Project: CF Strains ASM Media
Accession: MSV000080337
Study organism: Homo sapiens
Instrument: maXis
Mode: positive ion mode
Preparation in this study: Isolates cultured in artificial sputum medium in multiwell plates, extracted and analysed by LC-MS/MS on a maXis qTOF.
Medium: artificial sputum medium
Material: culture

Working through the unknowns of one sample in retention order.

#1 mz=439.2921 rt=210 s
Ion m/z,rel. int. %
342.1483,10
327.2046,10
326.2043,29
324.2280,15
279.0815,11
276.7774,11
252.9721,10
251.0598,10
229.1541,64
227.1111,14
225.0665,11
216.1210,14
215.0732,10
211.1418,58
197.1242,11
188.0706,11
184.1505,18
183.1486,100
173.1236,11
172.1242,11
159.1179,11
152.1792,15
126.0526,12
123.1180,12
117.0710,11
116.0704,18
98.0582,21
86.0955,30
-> By mass alone: 159.1179 C12H15+, 123.1180 C9H15+, 117.0710 C9H9+, 116.0704 C5H10NO2+, 86.0955 C5H12N+.

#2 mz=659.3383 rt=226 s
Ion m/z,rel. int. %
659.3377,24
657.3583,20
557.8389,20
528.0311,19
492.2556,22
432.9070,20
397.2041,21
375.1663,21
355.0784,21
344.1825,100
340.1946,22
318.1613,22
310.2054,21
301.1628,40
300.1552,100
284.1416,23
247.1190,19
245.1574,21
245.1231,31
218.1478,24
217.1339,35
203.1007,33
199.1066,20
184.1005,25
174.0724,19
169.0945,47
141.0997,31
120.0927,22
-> C32H47N6O9+; most likely C32H46N6O9 as [M+H]+. No structure assigned. Likely class: Carboxylic acids and derivatives. This scan alone may not settle the call. (p = 0.87).
Candidates for C32H46N6O9 [M+H]+, with the chance of each: 19% CC(N)C(=O)N1CCCC1C(=O)NC(Cc1ccccc1)C(=O)N1CCCC1C(=O)NC(CCC(=O)O)C(=O)NC(C(=O)O)C(C)C (in silico) | 81% other
Annotated peaks: 659.3377 C32H47N6O9+ precursor | 344.1825 C15H26N3O6+ | 340.1946 C14H30NO8+ | 300.1552 C13H22N3O5+ | 245.1231 C9H17N4O4+ | 217.1339 C13H17N2O+

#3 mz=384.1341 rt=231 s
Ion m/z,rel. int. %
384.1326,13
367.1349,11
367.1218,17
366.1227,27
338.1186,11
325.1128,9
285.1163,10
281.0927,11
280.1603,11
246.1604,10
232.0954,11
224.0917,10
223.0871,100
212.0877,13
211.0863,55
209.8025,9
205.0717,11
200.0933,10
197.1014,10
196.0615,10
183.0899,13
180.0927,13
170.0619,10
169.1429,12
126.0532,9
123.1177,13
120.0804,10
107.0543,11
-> Best ion formula, uncertain: C23H18N3O3+. (p = 0.57).
Annotated peaks: 384.1326 C23H18N3O3+ precursor | 366.1227 C23H16N3O2+ | 281.0927 C16H13N2O3+ | 223.0871 C14H11N2O+ | 211.0863 C13H11N2O+ | 120.0804 C8H10N+

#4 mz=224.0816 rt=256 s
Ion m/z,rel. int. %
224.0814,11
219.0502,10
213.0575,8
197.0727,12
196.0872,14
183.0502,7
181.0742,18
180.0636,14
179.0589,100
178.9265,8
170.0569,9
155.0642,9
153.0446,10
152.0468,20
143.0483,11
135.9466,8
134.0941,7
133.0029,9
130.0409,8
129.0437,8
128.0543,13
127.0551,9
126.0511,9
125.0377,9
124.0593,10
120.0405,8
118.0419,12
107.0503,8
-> C13H10N3O+; most likely C13H9N3O as [M+H]+. No structure assigned.

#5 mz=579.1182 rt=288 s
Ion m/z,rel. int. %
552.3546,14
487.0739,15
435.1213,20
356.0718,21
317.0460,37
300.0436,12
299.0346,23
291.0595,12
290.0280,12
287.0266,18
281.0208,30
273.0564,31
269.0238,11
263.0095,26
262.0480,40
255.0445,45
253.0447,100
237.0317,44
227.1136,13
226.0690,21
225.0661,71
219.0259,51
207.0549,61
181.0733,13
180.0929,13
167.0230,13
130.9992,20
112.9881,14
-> Best ion formula, uncertain: C27H23N4O9S+. This scan alone may not settle the call. (p = 0.74).
Annotated peaks: 112.9881 C4HO4+

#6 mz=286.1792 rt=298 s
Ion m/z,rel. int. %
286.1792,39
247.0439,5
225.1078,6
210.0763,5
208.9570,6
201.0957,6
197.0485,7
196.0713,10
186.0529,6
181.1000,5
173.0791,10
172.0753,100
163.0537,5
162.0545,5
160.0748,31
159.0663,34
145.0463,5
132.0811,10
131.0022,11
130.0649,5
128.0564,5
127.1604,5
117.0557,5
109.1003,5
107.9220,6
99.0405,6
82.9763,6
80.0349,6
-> C18H24NO2+; most likely C18H23NO2 as [M+H]+. No structure assigned. Likely class: Quinolines and derivatives. (p = 0.88).
Candidates for C18H23NO2 [M+H]+, with the chance of each: 14% CC(=O)CCCCCCCc1cc(=O)c2ccccc2[nH]1 | 3% CCCCCCC(=O)CCc1cc(=O)c2ccccc2[nH]1 (in silico) | 83% other
Annotated peaks: 286.1792 C18H24NO2+ precursor | 181.1000 C14H13+ | 172.0753 C11H10NO+ | 162.0545 C9H8NO2+ | 160.0748 C10H10NO+ | 132.0811 C9H10N+ | 130.0649 C9H8N+ | 109.1003 C8H13+

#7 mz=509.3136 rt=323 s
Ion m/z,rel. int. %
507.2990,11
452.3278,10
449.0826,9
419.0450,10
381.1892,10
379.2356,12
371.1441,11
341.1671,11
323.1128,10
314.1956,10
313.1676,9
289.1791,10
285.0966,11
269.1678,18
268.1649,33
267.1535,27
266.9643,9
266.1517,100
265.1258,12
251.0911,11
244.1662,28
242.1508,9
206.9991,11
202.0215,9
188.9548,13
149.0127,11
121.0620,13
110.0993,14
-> Best ion formula, uncertain: C32H42N2NaO2+. Another ion of the same compound would help confirm this.

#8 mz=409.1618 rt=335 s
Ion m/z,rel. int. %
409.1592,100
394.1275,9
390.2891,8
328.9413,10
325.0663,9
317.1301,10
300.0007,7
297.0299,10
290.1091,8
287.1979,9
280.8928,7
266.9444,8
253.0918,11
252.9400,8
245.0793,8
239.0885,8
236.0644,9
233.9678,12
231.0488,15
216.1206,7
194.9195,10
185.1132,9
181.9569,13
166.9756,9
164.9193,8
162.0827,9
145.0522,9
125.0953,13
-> Best ion formula, uncertain: C22H26NaO6+. This scan alone may not settle the call.

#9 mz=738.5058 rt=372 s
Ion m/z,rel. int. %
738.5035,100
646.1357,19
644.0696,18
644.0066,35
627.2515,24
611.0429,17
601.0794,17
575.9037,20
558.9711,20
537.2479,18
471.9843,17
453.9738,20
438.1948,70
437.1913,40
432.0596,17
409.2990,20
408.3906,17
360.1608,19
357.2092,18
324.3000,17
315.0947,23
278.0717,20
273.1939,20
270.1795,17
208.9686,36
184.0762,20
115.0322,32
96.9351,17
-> Best ion formula, uncertain: C41H73NO8P+. This scan alone may not settle the call.

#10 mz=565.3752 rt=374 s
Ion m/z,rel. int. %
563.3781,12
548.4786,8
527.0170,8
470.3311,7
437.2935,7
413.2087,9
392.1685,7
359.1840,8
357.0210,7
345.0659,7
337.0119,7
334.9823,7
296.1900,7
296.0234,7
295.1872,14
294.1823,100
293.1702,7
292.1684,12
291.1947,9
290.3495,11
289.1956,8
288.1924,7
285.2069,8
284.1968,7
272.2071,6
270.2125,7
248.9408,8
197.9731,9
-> Best ion formula, uncertain: C36H50N2NaO2+. Another ion of the same compound would help confirm this. (p = 0.83).
Annotated peaks: 294.1823 C18H25NNaO+ | 289.1956 C22H25+ | 288.1924 C16H27NNaO2+ | 284.1968 C17H27NNaO+

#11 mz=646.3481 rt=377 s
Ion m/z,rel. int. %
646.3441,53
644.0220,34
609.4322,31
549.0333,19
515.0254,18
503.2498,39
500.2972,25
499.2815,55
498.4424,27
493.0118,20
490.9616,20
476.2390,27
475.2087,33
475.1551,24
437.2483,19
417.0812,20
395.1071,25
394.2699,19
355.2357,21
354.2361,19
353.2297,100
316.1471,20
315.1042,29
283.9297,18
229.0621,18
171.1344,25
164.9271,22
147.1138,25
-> Best ion formula, uncertain: C30H54NaO13+. The selected precursor is its M+1 isotope peak.

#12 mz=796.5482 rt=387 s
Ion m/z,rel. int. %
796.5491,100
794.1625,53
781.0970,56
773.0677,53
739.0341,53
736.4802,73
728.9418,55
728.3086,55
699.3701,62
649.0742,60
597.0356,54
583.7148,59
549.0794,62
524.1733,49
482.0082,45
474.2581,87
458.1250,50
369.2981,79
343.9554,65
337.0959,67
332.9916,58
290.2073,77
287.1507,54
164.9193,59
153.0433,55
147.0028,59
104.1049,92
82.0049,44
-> Best ion formula, uncertain: C44H79NO9P+.

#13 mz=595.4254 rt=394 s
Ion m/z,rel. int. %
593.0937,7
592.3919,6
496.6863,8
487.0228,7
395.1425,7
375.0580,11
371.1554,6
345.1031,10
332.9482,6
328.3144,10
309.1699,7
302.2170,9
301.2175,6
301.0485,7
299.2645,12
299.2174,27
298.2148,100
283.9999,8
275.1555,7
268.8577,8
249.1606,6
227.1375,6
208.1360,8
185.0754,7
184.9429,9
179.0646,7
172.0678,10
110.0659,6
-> Best ion formula, uncertain: C40H55N2O2+. This scan alone may not settle the call. (p = 0.79).
Annotated peaks: 301.2175 C20H29O2+ | 298.2148 C20H28NO+ | 275.1555 C19H19N2+ | 249.1606 C14H21N2O2+

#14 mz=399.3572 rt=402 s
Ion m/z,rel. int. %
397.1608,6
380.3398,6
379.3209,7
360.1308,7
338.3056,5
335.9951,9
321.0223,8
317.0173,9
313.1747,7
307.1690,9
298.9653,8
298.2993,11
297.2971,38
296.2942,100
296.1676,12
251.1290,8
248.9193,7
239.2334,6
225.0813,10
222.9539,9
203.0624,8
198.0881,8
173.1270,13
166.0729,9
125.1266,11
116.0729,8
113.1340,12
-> C23H47N2O3+; most likely C23H46N2O3 as [M+H]+. No structure assigned. (p = 0.78).
Candidates for C23H46N2O3 [M+H]+, with the chance of each: 50% pendecamaine, CCCCCCCCCCCCCCCC(=O)NCCC[N+](C)(C)CC(=O)[O-] | 50% other
Annotated peaks: 338.3056 C21H40NO2+ | 296.2942 C19H38NO+ | 173.1270 C8H17N2O2+

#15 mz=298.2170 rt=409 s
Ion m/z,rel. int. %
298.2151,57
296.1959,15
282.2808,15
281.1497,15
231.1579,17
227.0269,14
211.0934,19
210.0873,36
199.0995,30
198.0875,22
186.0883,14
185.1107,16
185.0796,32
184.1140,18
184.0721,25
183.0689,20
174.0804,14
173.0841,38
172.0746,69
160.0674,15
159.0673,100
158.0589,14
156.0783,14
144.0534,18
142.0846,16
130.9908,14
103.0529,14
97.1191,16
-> The ion is C20H28NO+. Some main peaks are unassigned, so the spectrum may be mixed.
